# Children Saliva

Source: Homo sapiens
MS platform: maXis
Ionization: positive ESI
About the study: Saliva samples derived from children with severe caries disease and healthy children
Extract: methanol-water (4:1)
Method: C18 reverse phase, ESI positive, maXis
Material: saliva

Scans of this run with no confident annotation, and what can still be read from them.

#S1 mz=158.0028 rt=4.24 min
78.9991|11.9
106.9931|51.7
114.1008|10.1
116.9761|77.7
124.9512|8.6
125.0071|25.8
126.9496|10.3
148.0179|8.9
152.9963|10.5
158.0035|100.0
Reads as inorganic or metal-containing ion. A better scan would help confirm this.

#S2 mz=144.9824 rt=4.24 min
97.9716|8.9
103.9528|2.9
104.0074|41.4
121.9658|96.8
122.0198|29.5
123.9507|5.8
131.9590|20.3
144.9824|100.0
Reads as iron adduct ion (FeC3H7NO2+). A better scan would help confirm this.

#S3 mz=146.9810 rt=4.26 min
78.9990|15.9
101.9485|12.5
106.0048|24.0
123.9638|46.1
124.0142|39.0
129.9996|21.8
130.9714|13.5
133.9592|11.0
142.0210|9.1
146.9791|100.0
Reads as inorganic or metal-containing ion.

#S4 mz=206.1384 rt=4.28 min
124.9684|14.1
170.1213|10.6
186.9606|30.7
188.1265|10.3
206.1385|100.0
Ion formula probably C9H20NO4+.

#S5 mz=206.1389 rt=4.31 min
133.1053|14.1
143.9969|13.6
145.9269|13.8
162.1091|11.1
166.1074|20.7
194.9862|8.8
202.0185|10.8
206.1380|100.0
Composition C9H20NO4+; not identified further. A better scan would help confirm this.

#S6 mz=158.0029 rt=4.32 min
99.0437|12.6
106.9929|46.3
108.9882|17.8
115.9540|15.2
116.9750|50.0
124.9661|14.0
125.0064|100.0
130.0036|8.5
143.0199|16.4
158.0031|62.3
Reads as inorganic or metal-containing ion. A better scan would help confirm this.

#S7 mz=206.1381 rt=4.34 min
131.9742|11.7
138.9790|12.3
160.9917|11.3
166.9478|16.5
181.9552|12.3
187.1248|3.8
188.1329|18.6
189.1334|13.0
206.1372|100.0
Composition C9H20NO4+; not identified further. A better scan would help confirm this.

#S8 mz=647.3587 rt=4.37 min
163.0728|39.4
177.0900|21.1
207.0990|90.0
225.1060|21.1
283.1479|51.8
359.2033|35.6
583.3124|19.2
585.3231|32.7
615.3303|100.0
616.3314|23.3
C24H47N12O9+; most likely C24H46N12O9 as [M+H]+. No structure assigned. A better scan would help confirm this.
Possible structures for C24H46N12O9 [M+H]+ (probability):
  40% COCN(COC)c1nc(NCOCNc2nc(N(COC)COC)nc(N(COC)COC)n2)nc(N(COC)COC)n1
  60% something else
Peak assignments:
  615.3303 C23H43N12O8+ (CH4O lost)
  585.3231 C22H41N12O7+ (C2H6O2 lost)
  207.0990 C8H11N6O+
  177.0900 C11H13O2+
  163.0728 C6H7N6+

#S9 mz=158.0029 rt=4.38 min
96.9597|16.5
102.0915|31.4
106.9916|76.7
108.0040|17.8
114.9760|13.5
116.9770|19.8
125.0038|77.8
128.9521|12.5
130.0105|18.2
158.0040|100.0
Reads as inorganic or metal-containing ion. A better scan would help confirm this.

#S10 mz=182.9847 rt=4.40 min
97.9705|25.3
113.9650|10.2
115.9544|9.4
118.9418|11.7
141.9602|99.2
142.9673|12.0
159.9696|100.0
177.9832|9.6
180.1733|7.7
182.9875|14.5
Reads as inorganic or metal-containing ion.

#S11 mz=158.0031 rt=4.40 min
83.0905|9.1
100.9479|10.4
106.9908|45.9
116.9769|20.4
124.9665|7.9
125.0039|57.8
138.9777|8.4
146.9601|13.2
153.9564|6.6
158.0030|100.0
Reads as inorganic or metal-containing ion. A better scan would help confirm this.

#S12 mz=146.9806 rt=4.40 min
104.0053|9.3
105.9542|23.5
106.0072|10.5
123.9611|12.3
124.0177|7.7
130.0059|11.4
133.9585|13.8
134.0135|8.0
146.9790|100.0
Reads as inorganic or metal-containing ion.

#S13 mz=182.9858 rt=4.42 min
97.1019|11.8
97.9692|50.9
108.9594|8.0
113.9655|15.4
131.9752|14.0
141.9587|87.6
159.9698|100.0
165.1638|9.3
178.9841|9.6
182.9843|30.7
Reads as inorganic or metal-containing ion.

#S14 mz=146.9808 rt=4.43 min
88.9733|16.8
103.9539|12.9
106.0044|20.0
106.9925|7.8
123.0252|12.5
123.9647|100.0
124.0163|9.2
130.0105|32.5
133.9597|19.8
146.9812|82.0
Reads as inorganic or metal-containing ion.

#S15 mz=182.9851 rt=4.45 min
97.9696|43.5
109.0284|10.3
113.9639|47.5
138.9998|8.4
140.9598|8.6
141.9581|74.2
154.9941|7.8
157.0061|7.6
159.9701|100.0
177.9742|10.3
Reads as inorganic or metal-containing ion.

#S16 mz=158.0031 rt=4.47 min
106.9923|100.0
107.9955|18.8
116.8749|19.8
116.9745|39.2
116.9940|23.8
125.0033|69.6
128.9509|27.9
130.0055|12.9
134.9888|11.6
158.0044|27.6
Reads as inorganic or metal-containing ion. A better scan would help confirm this.

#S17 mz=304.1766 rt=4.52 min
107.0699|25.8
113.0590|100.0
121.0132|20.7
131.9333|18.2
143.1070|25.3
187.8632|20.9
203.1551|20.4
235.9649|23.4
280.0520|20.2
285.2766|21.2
Composition C14H26NO6+; not identified further. A better scan would help confirm this. Some main peaks are unassigned, so the spectrum may be mixed.

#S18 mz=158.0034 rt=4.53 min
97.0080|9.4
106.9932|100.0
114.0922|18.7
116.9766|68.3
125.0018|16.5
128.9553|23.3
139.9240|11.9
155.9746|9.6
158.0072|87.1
Reads as inorganic or metal-containing ion. A better scan would help confirm this.

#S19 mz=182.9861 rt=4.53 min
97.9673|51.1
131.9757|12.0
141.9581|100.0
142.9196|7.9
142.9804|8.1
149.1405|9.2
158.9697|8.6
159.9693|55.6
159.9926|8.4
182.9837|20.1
Reads as iron adduct ion (FeC5H7N2O2+).

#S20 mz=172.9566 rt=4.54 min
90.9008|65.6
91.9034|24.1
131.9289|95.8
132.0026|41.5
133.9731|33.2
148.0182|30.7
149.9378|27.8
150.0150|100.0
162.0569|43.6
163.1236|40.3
Reads as inorganic or metal-containing ion. A better scan would help confirm this.

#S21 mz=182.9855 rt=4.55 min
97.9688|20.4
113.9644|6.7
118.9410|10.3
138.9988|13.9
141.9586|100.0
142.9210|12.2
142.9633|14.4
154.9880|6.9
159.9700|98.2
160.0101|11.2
Reads as inorganic or metal-containing ion.

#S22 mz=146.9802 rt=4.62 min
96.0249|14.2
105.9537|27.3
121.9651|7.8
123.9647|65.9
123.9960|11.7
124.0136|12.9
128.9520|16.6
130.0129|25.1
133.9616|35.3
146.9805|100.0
Reads as inorganic or metal-containing ion.

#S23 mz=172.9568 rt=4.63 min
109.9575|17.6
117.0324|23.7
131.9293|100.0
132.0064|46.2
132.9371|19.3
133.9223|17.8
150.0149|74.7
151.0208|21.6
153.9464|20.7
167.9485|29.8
Reads as inorganic or metal-containing ion. A better scan would help confirm this.

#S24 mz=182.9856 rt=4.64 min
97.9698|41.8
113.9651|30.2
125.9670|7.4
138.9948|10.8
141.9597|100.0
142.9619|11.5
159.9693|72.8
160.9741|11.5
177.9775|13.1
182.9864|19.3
Reads as inorganic or metal-containing ion.

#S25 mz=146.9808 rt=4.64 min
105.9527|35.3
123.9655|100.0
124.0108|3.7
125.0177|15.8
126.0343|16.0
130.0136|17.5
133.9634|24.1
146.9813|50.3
Reads as inorganic or metal-containing ion.

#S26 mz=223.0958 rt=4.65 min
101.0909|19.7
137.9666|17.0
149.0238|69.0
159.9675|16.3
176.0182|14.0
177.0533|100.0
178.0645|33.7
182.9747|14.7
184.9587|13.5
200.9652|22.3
C12H15O4+; most likely C12H14O4 as [M+H]+. No structure assigned.

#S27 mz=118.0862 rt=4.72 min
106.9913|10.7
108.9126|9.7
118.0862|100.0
Ion formula probably C5H12NO2+. A better scan would help confirm this.

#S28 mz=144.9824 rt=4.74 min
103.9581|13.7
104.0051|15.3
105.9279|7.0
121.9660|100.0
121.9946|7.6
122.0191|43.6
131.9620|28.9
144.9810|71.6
Reads as iron adduct ion (FeC3H7NO2+). A better scan would help confirm this.

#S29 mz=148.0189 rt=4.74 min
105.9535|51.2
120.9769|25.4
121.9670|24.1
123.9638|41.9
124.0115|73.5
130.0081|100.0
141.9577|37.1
Reads as inorganic or metal-containing ion. A better scan would help confirm this.

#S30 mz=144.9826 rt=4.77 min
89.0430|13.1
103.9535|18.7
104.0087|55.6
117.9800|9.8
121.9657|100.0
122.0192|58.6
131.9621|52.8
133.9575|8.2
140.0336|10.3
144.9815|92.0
Reads as iron adduct ion (FeC3H7NO2+). A better scan would help confirm this.
